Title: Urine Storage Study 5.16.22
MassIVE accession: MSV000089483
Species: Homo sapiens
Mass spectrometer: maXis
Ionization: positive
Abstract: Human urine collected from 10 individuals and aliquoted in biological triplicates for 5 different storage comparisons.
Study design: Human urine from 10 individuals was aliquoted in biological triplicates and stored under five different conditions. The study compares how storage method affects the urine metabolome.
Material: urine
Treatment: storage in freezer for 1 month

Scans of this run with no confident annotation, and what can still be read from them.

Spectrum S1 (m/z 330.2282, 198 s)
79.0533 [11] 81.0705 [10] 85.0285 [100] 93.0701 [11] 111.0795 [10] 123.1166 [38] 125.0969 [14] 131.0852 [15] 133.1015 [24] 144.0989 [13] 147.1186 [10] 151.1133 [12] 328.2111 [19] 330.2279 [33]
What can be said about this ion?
The ion is C17H32NO5+. A better scan would help confirm this.

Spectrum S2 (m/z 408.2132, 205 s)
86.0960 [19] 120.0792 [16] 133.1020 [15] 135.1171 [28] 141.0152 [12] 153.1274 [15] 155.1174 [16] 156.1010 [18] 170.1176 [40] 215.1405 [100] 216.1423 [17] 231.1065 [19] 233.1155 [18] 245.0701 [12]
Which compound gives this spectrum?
Low-mass fragments fit 170.1176 C9H16NO2+, 155.1174 C8H15N2O+, 153.1274 C10H17O+, 135.1171 C10H15+, 86.0960 C5H12N+. Commonly read as 86.0960 (leucine or isoleucine immonium), though other structures fit.

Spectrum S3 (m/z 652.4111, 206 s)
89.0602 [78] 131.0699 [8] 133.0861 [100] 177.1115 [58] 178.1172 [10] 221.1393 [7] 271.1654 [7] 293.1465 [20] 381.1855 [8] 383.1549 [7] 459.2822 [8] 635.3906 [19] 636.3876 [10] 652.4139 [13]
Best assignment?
[M+NH4]+ of C28H58O15, probably HO-PEG14-OH, OCCOCCOCCOCCOCCOCCOCCOCCOCCOCCOCCOCCOCCOCCO.
Ranked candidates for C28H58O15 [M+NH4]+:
- HO-PEG14-OH, OCCOCCOCCOCCOCCOCCOCCOCCOCCOCCOCCOCCOCCOCCO: 0.83
- not listed: 0.17
